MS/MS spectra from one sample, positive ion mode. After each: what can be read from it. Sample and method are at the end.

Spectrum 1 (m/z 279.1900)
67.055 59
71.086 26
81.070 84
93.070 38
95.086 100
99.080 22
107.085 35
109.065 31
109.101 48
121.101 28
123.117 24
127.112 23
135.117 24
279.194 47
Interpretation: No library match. Formula candidates: C12H27N2O5+ 0.12. Small ions: 135.117 C10H15+, 123.117 C9H15+, 121.101 C9H13+, 109.101 C8H13+, 107.085 C8H11+, 99.080 C6H11O+, 95.086 C7H11+, 93.070 C7H9+, 81.070 C6H9+, 71.086 C5H11+, 67.055 C5H7+. Retention 3.8 min.

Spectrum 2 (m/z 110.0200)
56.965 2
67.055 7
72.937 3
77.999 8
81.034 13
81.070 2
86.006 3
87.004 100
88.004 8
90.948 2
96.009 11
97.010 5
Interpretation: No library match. No confident formula. Retention 3.9 min.

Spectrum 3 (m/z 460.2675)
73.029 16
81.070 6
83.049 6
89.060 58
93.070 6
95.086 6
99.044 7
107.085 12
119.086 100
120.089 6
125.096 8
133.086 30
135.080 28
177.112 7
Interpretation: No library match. Formula candidates: C26H38NO6+ 0.21. Small ions: 133.086 C6H13O3+, 125.096 C8H13O+, 119.086 C9H11+, 107.085 C8H11+, 99.044 C5H7O2+, 95.086 C7H11+, 93.070 C7H9+, 89.060 C4H9O2+, 83.049 C5H7O+, 81.070 C6H9+, 73.029 C3H5O2+. Often a marker: 133.086 (polyethylene glycol unit), 89.060 (polyethylene glycol unit); isomers are possible. Retention 3.9 min.

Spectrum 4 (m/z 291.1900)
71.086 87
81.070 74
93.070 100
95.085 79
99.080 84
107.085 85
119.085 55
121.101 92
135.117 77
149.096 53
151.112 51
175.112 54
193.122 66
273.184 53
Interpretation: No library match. Formula candidates: C13H27N2O5+ 0.12. Small ions: 135.117 C10H15+, 121.101 C9H13+, 119.085 C9H11+, 107.085 C8H11+, 99.080 C6H11O+, 95.085 C7H11+, 93.070 C7H9+, 81.070 C6H9+, 71.086 C5H11+. Retention 4.0 min.

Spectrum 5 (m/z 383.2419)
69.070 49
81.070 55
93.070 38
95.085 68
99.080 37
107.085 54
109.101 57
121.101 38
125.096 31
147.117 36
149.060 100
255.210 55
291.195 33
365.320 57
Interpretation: Best ion formula, uncertain: C21H35O6+. This scan alone may not settle the call. Retention 4.0 min.
Peak assignments: m/z 291.195 C18H27O3+ | m/z 255.210 C19H27+ | m/z 149.060 C9H9O2+ | m/z 147.117 C11H15+ | m/z 125.096 C8H13O+ | m/z 121.101 C9H13+ | m/z 109.101 C8H13+ | m/z 107.085 C8H11+ | m/z 99.080 C6H11O+ | m/z 95.085 C7H11+ | m/z 93.070 C7H9+ | m/z 81.070 C6H9+ | m/z 69.070 C5H9+

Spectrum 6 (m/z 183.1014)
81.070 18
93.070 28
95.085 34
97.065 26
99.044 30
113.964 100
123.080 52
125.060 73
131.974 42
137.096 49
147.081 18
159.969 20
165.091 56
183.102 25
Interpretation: C10H15O3+; most likely C10H14O3 as [M+H]+. No structure assigned. Retention 4.1 min.
Peak assignments: m/z 183.102 precursor | m/z 165.091 C10H13O2+ | m/z 147.081 C10H11O+ | m/z 137.096 C9H13O+ | m/z 125.060 C7H9O2+ | m/z 123.080 C8H11O+ | m/z 99.044 C5H7O2+ | m/z 97.065 C6H9O+ | m/z 95.085 C7H11+ | m/z 93.070 C7H9+ | m/z 81.070 C6H9+

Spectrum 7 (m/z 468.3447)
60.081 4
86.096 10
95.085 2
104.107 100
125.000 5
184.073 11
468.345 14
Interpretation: Probably LPC O-15:0, C23H50NO6P, as [M+H]+. Retention 4.1 min.
Peak assignments: m/z 468.345 precursor | m/z 184.073 C5H15NO4P+ | m/z 125.000 C2H6O4P+ | m/z 104.107 C5H14NO+ | m/z 86.096 C5H12N+

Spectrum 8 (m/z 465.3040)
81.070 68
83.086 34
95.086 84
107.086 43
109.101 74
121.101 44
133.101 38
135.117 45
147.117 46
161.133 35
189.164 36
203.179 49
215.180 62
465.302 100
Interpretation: C27H45O4S+; most likely C27H48O6S as [M+H-2H2O]+. No structure assigned. Retention 4.2 min.
Possible structures (probability): CC(CCCC(C)C1CCC2C3C(O)CC4CC(O)CCC4(C)C3CCC12C)COS(=O)(=O)O as [M+H-2H2O]+ (in silico), p=0.10 | CC(C)=CCCC(C)C1CCC2C3CC=C4CC(OS(=O)(=O)O)CCC4(C)C3CCC12C as [M+H]+, p=0.07 | CC(C)C(CCC(C)C1CCC2C3C(O)CC4CC(O)CCC4(C)C3CCC12C)OS(=O)(=O)O as [M+H-2H2O]+, p=0.05 | none of these, p=0.78
Peak assignments: m/z 465.302 precursor | m/z 215.180 C16H23+ | m/z 203.179 C15H23+ | m/z 189.164 C14H21+ | m/z 161.133 C12H17+ | m/z 147.117 C11H15+ | m/z 135.117 C10H15+ | m/z 133.101 C10H13+ | m/z 121.101 C9H13+ | m/z 109.101 C8H13+ | m/z 107.086 C8H11+ | m/z 95.086 C7H11+ | m/z 83.086 C6H11+ | m/z 81.070 C6H9+

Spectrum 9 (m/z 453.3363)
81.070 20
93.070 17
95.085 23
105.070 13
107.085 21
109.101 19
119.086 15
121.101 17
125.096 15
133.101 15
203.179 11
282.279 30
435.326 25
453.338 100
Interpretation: The ion is C30H45O3+. Retention 4.2 min.
Peak assignments: m/z 453.338 precursor | m/z 435.326 C30H43O2+ | m/z 203.179 C15H23+ | m/z 133.101 C10H13+ | m/z 125.096 C8H13O+ | m/z 121.101 C9H13+ | m/z 119.086 C9H11+ | m/z 109.101 C8H13+ | m/z 107.085 C8H11+ | m/z 105.070 C8H9+ | m/z 95.085 C7H11+ | m/z 93.070 C7H9+ | m/z 81.070 C6H9+

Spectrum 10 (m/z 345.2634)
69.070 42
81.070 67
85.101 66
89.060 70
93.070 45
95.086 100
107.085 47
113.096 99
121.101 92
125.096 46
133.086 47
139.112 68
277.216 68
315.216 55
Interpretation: A weak lead: FA 18:1;O3 methyl ester, C19H36O5, [M+H]+. Retention 4.2 min.
Peak assignments: m/z 315.216 C17H31O5+ | m/z 277.216 C18H29O2+ | m/z 139.112 C9H15O+ | m/z 125.096 C8H13O+ | m/z 121.101 C9H13+ | m/z 113.096 C7H13O+ | m/z 107.085 C8H11+ | m/z 95.086 C7H11+ | m/z 93.070 C7H9+ | m/z 85.101 C6H13+ | m/z 81.070 C6H9+ | m/z 69.070 C5H9+

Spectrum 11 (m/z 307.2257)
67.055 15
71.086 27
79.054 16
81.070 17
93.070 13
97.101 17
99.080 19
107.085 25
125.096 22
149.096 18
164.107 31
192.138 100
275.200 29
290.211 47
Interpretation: The ion is C19H31O3+. Retention 4.2 min.
Peak assignments: m/z 275.200 C18H27O2+ | m/z 149.096 C10H13O+ | m/z 125.096 C8H13O+ | m/z 107.085 C8H11+ | m/z 99.080 C6H11O+ | m/z 97.101 C7H13+ | m/z 93.070 C7H9+ | m/z 81.070 C6H9+ | m/z 79.054 C6H7+ | m/z 71.086 C5H11+ | m/z 67.055 C5H7+

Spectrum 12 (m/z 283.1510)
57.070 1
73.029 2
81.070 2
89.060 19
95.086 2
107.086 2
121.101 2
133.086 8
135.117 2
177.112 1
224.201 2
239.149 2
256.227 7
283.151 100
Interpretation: C13H24NaO5+; most likely C13H24O5 as [M+Na]+. No structure assigned. This ion alone may not settle the call. Retention 4.2 min.
Peak assignments: m/z 283.151 precursor | m/z 177.112 C8H17O4+ | m/z 135.117 C10H15+ | m/z 133.086 C6H13O3+ | m/z 121.101 C9H13+ | m/z 107.086 C8H11+ | m/z 95.086 C7H11+ | m/z 89.060 C4H9O2+ | m/z 81.070 C6H9+ | m/z 73.029 C3H5O2+ | m/z 57.070 C4H9+

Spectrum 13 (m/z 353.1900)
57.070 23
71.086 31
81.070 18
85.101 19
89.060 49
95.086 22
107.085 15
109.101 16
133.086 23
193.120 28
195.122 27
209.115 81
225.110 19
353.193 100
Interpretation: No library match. No confident formula. Small ions: 133.086 C6H13O3+, 109.101 C8H13+, 107.085 C8H11+, 95.086 C7H11+, 89.060 C4H9O2+, 85.101 C6H13+, 81.070 C6H9+, 71.086 C5H11+, 57.070 C4H9+. Often a marker: 133.086 (polyethylene glycol unit), 89.060 (polyethylene glycol unit); isomers are possible. Retention 4.2 min.

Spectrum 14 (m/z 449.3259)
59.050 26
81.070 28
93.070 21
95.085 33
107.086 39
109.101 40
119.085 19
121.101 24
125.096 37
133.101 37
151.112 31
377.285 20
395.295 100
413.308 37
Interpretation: Best ion formula, uncertain: C27H45O5+. Retention 4.2 min.
Possible structures for C27H44O5 [M+H]+ (probability): 2-Deoxyecdysone, CC(C(O)CCC(C)(C)O)C1CCC2(O)C3=CC(=O)C4CC(O)CCC4(C)C3CCC12C, p=0.12 | 22-Deoxyecdysone, CC(CCCC(C)(C)O)C1CCC2(O)C3=CC(=O)C4CC(O)C(O)CC4(C)C3CCC12C, p=0.06 | 1-alpha 23,25,26-trihydroxy vitamin D3, C=C1C(=CC=C2CCCC3(C)C2CCC3C(C)CC(O)CC(C)(O)CO)CC(O)CC1O, p=0.05 | none of these, p=0.77
Peak assignments: m/z 395.295 C27H39O2+ | m/z 377.285 C27H37O+ | m/z 151.112 C10H15O+ | m/z 133.101 C10H13+ | m/z 125.096 C8H13O+ | m/z 121.101 C9H13+ | m/z 119.085 C9H11+ | m/z 109.101 C8H13+ | m/z 107.086 C8H11+ | m/z 95.085 C7H11+ | m/z 93.070 C7H9+ | m/z 81.070 C6H9+ | m/z 59.050 C3H7O+

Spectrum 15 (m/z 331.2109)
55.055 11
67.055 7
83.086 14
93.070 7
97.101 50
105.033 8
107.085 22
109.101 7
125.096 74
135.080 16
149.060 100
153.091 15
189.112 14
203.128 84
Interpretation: Best ion formula, uncertain: C17H31O6+. This spectrum alone may not be enough to confirm it. Retention 4.3 min.
Peak assignments: m/z 203.128 C10H19O4+ | m/z 189.112 C9H17O4+ | m/z 153.091 C9H13O2+ | m/z 149.060 C9H9O2+ | m/z 135.080 C9H11O+ | m/z 125.096 C8H13O+ | m/z 109.101 C8H13+ | m/z 107.085 C8H11+ | m/z 105.033 C7H5O+ | m/z 97.101 C7H13+ | m/z 93.070 C7H9+ | m/z 83.086 C6H11+ | m/z 67.055 C5H7+ | m/z 55.055 C4H7+

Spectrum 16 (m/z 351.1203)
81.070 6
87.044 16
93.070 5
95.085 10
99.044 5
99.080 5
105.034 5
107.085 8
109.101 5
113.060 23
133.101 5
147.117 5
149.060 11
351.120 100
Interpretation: C19H20NaO5+; most likely C19H20O5 as [M+Na]+. No structure assigned. This ion alone may not settle the call. Retention 4.3 min.
Peak assignments: m/z 351.120 precursor | m/z 149.060 C9H9O2+ | m/z 147.117 C11H15+ | m/z 133.101 C10H13+ | m/z 113.060 C6H9O2+ | m/z 109.101 C8H13+ | m/z 107.085 C8H11+ | m/z 105.034 C7H5O+ | m/z 99.080 C6H11O+ | m/z 99.044 C5H7O2+ | m/z 95.085 C7H11+ | m/z 93.070 C7H9+ | m/z 87.044 C4H7O2+ | m/z 81.070 C6H9+

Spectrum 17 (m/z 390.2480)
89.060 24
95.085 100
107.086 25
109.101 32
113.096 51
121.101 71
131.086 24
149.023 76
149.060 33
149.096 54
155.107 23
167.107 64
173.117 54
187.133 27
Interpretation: C19H36NO7+; most likely C19H32O7 as [M+NH4]+. No structure assigned. Retention 4.3 min.
Peak assignments: m/z 187.133 C10H19O3+ | m/z 173.117 C9H17O3+ | m/z 167.107 C10H15O2+ | m/z 155.107 C9H15O2+ | m/z 149.096 C10H13O+ | m/z 149.060 C9H9O2+ | m/z 149.023 C8H5O3+ | m/z 131.086 C10H11+ | m/z 121.101 C9H13+ | m/z 113.096 C7H13O+ | m/z 109.101 C8H13+ | m/z 107.086 C8H11+ | m/z 95.085 C7H11+ | m/z 89.060 C4H9O2+

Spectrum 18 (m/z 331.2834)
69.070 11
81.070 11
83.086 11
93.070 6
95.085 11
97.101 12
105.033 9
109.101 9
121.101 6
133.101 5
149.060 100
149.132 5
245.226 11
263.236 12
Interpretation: C19H39O4+; most likely C19H38O4 as [M+H]+. No structure assigned. Retention 4.3 min.

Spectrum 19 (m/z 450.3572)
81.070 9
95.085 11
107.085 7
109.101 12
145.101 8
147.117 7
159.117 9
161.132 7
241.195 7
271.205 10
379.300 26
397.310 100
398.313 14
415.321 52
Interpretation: C27H48NO4+; most likely C27H44O4 as [M+NH4]+. No structure assigned. Likely class: Steroids and steroid derivatives. Retention 4.4 min.
Possible structures for C27H44O4 [M+NH4]+ (probability): 3beta,7alpha-Dihydroxy-5-cholestenoate, CC(CCCC(C)C1CCC2C3C(O)C=C4CC(O)CCC4(C)C3CCC12C)C(=O)O, p=0.17 | CC(CCCC(C)C1CCC2C3=CCC4CC(O)CCC4(C)C3CC(O)C21C)C(=O)O (in silico), p=0.03 | none of these, p=0.80
Peak assignments: m/z 415.321 C27H43O3+ | m/z 397.310 C27H41O2+ | m/z 379.300 C27H39O+ | m/z 241.195 C18H25+ | m/z 161.132 C12H17+ | m/z 159.117 C12H15+ | m/z 147.117 C11H15+ | m/z 145.101 C11H13+ | m/z 109.101 C8H13+ | m/z 107.085 C8H11+ | m/z 95.085 C7H11+ | m/z 81.070 C6H9+

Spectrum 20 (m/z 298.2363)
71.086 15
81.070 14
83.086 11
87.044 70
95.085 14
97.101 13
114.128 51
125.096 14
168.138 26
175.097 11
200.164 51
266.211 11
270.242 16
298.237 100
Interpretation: Best ion formula, uncertain: C17H32NO3+. This scan alone may not settle the call. Retention 4.5 min.
Peak assignments: m/z 298.237 precursor | m/z 270.242 C16H32NO2+ | m/z 266.211 C16H28NO2+ | m/z 200.164 C11H22NO2+ | m/z 168.138 C10H18NO+ | m/z 125.096 C8H13O+ | m/z 114.128 C7H16N+ | m/z 97.101 C7H13+ | m/z 95.085 C7H11+ | m/z 87.044 C4H7O2+ | m/z 83.086 C6H11+ | m/z 81.070 C6H9+ | m/z 71.086 C5H11+

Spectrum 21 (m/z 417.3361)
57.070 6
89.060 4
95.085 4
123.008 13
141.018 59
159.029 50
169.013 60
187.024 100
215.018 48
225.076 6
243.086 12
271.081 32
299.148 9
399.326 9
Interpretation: Best ion formula, uncertain: C27H45O3+. Much of the strong signal is not assigned to this ion. Retention 4.6 min.

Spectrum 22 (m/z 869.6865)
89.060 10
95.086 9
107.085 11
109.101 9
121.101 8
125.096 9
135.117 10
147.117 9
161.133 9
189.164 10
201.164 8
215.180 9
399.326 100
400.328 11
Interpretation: Best ion formula, uncertain: C54H93O8+. Likely class: Steroids and steroid derivatives. Retention 4.6 min.
Possible structures for C27H46O4 [2M+H]+ (probability): 3beta,7beta-Dihydroxy-5beta-cholestan-26-oic acid, CC(CCCC(C)C1CCC2C3C(O)CC4CC(O)CCC4(C)C3CCC12C)C(=O)O, p=0.30 | none of these, p=0.70
Peak assignments: m/z 399.326 C27H43O2+ | m/z 215.180 C16H23+ | m/z 201.164 C15H21+ | m/z 189.164 C14H21+ | m/z 161.133 C12H17+ | m/z 147.117 C11H15+ | m/z 135.117 C10H15+ | m/z 125.096 C8H13O+ | m/z 121.101 C9H13+ | m/z 109.101 C8H13+ | m/z 107.085 C8H11+ | m/z 95.086 C7H11+

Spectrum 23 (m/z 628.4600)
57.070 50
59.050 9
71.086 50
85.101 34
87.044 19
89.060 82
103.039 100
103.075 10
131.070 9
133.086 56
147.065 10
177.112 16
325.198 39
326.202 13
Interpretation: Tentatively CCCCCCCCCCCCCOCCOCCOCCOCCOCCOCCOCCOCCOCC(=O)O or a related isomer (C31H62O11, [M+NH4]+). Retention 5.0 min.
Possible structures for C31H62O11 [M+NH4]+ (probability): CCCCCCCCCCCCCOCCOCCOCCOCCOCCOCCOCCOCCOCC(=O)O, p=0.56 | none of these, p=0.44
Peak assignments: m/z 177.112 C8H17O4+ | m/z 147.065 C6H11O4+ | m/z 133.086 C6H13O3+ | m/z 131.070 C6H11O3+ | m/z 103.075 C5H11O2+ | m/z 103.039 C4H7O3+ | m/z 89.060 C4H9O2+ | m/z 87.044 C4H7O2+ | m/z 85.101 C6H13+ | m/z 71.086 C5H11+ | m/z 59.050 C3H7O+ | m/z 57.070 C4H9+

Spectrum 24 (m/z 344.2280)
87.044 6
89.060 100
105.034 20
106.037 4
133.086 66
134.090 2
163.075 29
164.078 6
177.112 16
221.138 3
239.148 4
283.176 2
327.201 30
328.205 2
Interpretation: Tentatively heptaethylene glycol, OCCOCCOCCOCCOCCOCCOCCO (C14H30O8, [M+NH4]+). Retention 5.2 min.
Possible structures for C14H30O8 [M+NH4]+ (probability): heptaethylene glycol, OCCOCCOCCOCCOCCOCCOCCO, p=0.61 | none of these, p=0.39
Peak assignments: m/z 327.201 C14H31O8+ | m/z 177.112 C8H17O4+ | m/z 163.075 C10H11O2+ | m/z 133.086 C6H13O3+ | m/z 105.034 C7H5O+ | m/z 89.060 C4H9O2+ | m/z 87.044 C4H7O2+

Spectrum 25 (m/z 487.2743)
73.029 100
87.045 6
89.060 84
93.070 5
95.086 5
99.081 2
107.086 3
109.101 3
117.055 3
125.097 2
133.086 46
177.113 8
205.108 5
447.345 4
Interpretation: Best ion formula, uncertain: C21H43O12+. Retention 5.3 min.
Possible structures for C21H42O12 [M+H]+ (probability): O=COCCOCCOCCOCCOCCOCCOCCOCCOCCOCCO (in silico), p=0.14 | none of these, p=0.86
Peak assignments: m/z 205.108 C9H17O5+ | m/z 177.113 C8H17O4+ | m/z 133.086 C6H13O3+ | m/z 95.086 C7H11+ | m/z 93.070 C7H9+ | m/z 89.060 C4H9O2+ | m/z 87.045 C4H7O2+ | m/z 73.029 C3H5O2+

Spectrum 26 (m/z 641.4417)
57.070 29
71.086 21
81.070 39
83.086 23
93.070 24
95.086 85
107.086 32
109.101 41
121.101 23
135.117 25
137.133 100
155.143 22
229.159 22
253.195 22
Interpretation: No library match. Formula candidates: C39H61O7+ 0.76. If right, neutral C39H60O7, [M+H]+. If C39H61O7+: fragment formulas: 253.195 C19H25+, 229.159 C16H21O+, 155.143 C10H19O+, 137.133 C10H17+, 135.117 C10H15+, 121.101 C9H13+, 109.101 C8H13+, 107.086 C8H11+, 95.086 C7H11+, 93.070 C7H9+, 83.086 C6H11+, 81.070 C6H9+, 71.086 C5H11+, 57.070 C4H9+. Retention 5.4 min.

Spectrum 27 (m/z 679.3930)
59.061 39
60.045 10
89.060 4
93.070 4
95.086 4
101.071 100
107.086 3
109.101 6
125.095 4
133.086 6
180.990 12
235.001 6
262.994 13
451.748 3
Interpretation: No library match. No confident formula. Small ions: 133.086 C6H13O3+, 109.101 C8H13+, 101.071 C4H9N2O+, 60.045 C2H6NO+, 59.061 C2H7N2+. Retention 5.5 min.

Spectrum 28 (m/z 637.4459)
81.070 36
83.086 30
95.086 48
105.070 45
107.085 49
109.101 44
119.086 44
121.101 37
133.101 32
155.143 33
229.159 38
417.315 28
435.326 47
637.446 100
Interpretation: Best ion formula, uncertain: C40H61O6+. Retention 5.5 min.
Peak assignments: m/z 637.446 precursor | m/z 435.326 C30H43O2+ | m/z 417.315 C30H41O+ | m/z 229.159 C16H21O+ | m/z 155.143 C10H19O+ | m/z 133.101 C10H13+ | m/z 121.101 C9H13+ | m/z 119.086 C9H11+ | m/z 109.101 C8H13+ | m/z 107.085 C8H11+ | m/z 105.070 C8H9+ | m/z 95.086 C7H11+ | m/z 83.086 C6H11+ | m/z 81.070 C6H9+

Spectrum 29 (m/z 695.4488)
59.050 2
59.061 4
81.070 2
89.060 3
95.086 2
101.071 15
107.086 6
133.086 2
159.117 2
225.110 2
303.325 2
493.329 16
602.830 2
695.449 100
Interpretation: Best ion formula, uncertain: C40H64NaO8+. Retention 5.5 min.
Peak assignments: m/z 695.449 precursor | m/z 493.329 C30H46NaO4+ | m/z 225.110 C10H18NaO4+ | m/z 159.117 C12H15+ | m/z 107.086 C8H11+ | m/z 95.086 C7H11+ | m/z 81.070 C6H9+ | m/z 59.050 C3H7O+

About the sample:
Source given for the study: environmental samples
Mass spectrometer: Q Exactive
Study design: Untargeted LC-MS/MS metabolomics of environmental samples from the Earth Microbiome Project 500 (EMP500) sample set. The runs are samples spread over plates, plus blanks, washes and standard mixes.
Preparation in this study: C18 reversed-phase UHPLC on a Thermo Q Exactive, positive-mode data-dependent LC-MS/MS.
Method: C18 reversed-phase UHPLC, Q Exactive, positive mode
Title: EMP 500 Metabolomics
Tags: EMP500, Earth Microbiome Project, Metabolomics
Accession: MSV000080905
